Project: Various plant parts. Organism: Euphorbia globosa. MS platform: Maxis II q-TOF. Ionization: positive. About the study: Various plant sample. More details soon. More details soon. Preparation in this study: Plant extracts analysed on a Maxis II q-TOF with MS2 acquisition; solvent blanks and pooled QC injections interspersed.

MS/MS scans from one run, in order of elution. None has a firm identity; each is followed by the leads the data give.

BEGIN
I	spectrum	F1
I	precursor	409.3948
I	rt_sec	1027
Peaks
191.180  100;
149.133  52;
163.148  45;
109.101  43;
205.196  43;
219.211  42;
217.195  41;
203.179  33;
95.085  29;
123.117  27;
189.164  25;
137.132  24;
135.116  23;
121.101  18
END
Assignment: No formula scored well. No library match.

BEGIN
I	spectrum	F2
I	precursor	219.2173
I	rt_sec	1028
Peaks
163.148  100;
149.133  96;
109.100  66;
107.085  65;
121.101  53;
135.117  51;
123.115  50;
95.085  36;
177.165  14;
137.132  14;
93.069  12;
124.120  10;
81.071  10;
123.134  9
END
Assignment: No formula scored well. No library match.

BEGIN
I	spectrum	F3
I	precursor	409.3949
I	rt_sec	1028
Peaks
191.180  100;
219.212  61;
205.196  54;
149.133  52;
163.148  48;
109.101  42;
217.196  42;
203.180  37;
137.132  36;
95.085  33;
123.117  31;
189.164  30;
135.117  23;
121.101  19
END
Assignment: No formula scored well. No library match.

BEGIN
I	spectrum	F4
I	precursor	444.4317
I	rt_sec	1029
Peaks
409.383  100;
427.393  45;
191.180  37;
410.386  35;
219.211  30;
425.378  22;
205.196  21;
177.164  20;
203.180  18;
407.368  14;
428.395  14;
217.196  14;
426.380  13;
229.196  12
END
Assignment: No formula scored well. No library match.

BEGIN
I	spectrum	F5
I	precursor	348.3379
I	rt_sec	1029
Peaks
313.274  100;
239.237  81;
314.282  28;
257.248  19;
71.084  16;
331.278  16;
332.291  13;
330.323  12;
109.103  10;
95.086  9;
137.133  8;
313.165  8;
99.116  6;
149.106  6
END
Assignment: Small ions: 109.103 C8H13+, 99.116 C7H15+, 95.086 C7H11+, 71.084 C5H11+. Candidate ion formulas, none certain: C22H42N3+ (37% of fragment height). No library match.

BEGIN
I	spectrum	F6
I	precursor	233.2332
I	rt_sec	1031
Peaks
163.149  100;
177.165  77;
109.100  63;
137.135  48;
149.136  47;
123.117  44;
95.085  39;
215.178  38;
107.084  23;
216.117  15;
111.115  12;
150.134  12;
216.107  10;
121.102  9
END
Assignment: No formula scored well. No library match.

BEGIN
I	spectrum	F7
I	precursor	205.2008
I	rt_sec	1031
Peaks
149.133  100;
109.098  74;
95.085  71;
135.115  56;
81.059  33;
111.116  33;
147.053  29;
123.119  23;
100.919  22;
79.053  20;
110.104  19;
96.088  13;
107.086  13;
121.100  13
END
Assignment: No formula scored well. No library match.

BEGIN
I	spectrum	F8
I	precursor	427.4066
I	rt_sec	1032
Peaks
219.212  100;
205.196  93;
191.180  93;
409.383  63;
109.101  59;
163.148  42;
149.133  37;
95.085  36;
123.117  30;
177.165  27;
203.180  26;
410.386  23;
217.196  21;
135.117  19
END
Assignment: Candidate ion formulas, none certain: C29H51N2+ (75% of fragment height). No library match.

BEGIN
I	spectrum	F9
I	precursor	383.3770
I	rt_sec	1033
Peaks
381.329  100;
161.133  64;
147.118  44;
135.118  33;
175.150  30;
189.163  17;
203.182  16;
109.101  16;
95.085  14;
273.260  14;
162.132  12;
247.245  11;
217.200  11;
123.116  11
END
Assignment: No formula scored well. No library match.

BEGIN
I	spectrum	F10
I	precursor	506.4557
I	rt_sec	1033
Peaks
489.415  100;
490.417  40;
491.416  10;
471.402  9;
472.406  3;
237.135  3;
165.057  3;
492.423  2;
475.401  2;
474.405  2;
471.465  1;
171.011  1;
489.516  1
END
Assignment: Ion formula probably C30H61NNaO3+. This ion alone may not settle the call.

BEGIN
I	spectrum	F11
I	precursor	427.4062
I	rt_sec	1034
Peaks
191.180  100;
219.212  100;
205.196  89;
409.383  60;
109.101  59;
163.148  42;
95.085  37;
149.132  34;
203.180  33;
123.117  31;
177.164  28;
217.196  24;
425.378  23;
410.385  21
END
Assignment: Candidate ion formulas, none certain: C29H51N2+ (75% of fragment height). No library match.

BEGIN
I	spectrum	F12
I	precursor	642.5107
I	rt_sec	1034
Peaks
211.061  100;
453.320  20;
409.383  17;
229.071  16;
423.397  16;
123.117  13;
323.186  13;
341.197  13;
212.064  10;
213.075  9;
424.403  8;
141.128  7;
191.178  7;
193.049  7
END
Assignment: Ion C40H68NO5+, likely [M+NH4]+ of C40H64O5; structure open. A better scan would help confirm this.
Peak formulas, by exact mass: m/z 423.397 C31H51+; m/z 409.383 C30H49+; m/z 323.186 C18H27O5+; m/z 213.075 C10H13O5+; m/z 211.061 C10H11O5+; m/z 193.049 C10H9O4+; m/z 141.128 C9H17O+

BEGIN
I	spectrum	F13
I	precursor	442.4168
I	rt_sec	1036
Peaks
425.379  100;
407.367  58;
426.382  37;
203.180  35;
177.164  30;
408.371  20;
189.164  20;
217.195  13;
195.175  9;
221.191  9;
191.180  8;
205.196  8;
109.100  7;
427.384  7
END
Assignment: Ion formula probably C31H53O+. What was isolated is the M+1 isotope of that ion.

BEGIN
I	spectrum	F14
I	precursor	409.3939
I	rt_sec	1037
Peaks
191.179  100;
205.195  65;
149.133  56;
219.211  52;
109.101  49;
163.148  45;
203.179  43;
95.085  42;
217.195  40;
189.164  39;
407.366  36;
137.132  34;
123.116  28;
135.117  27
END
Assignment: No formula scored well. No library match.

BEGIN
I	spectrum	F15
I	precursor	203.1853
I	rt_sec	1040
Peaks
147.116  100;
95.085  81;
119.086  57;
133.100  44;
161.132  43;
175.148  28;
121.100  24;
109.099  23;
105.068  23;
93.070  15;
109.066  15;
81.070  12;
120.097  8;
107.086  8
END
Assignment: No formula scored well. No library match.

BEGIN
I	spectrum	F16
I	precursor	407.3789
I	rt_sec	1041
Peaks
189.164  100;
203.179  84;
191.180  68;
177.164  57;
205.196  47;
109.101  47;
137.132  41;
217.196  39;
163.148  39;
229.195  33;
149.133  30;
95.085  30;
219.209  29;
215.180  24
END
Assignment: No formula scored well. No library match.

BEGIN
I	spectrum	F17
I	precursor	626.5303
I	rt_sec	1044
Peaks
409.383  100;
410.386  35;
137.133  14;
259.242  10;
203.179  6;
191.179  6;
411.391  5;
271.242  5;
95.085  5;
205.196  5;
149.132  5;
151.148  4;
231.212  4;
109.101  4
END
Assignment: Ion formula probably C37H72NO6+. A better scan would help confirm this. Some main peaks are unassigned, so the spectrum may be mixed.

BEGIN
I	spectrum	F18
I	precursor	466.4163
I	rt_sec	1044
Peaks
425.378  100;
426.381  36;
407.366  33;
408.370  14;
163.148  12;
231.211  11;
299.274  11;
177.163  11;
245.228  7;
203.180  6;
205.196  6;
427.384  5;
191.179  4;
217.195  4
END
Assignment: Candidate ion formulas, none certain: C31H52N3+ (93% of fragment height). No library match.

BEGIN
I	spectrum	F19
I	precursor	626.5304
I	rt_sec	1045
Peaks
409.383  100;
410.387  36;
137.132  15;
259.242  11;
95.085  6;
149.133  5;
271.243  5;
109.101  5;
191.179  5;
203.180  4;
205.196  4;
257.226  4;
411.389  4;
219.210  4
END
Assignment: Candidate ion formulas, none certain: C44H68NO+ (100% of fragment height). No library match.

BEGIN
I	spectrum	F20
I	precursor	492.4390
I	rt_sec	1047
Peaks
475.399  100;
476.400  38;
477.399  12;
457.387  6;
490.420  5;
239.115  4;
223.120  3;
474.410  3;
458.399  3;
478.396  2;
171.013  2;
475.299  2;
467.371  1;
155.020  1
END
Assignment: Ion formula probably C31H58NO3+. This ion alone may not settle the call.

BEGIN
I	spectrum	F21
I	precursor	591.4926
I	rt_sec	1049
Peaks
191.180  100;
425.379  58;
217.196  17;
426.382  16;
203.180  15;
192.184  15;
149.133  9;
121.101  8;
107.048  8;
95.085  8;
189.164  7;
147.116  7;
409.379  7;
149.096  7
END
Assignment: No formula scored well. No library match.

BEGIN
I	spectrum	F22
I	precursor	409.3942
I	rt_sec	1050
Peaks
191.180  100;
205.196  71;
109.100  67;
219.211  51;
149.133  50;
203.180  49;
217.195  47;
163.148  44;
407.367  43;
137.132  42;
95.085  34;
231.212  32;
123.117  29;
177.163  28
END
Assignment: No formula scored well. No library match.

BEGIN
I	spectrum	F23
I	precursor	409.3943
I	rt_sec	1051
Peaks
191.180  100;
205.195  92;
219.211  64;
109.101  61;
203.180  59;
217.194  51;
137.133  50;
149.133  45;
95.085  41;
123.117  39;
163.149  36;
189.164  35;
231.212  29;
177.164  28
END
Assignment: No formula scored well. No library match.

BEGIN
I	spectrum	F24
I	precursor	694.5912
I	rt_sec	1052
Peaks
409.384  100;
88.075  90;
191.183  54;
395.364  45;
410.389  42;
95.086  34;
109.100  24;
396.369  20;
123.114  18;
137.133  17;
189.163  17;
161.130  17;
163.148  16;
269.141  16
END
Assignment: Small ions: 88.075 C4H10NO+. No formula scored well. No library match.

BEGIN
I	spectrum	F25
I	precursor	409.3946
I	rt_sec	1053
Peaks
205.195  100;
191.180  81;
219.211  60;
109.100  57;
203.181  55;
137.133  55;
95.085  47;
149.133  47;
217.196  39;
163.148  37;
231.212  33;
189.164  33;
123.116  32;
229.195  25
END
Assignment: No formula scored well. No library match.

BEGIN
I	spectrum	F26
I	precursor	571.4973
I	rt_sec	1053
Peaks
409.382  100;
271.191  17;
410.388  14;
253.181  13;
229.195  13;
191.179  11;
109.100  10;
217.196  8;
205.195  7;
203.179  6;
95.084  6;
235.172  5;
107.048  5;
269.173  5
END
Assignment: Candidate ion formulas, none certain: C33H67N2O5+ (97% of fragment height). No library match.

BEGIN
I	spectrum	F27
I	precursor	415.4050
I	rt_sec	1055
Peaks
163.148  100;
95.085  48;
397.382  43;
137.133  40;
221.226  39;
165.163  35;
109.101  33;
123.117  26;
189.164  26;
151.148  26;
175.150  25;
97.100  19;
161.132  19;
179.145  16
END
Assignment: Small ions: 97.100 C7H13+. No formula scored well. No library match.

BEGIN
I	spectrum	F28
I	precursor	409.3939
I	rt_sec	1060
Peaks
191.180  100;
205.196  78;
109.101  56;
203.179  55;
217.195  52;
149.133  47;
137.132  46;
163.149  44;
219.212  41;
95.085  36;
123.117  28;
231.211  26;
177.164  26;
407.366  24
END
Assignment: No formula scored well. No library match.

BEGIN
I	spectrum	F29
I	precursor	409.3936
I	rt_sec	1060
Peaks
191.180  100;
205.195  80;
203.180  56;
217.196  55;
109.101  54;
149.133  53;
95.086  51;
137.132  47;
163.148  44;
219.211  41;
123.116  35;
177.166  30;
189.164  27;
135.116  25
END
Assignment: No formula scored well. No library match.
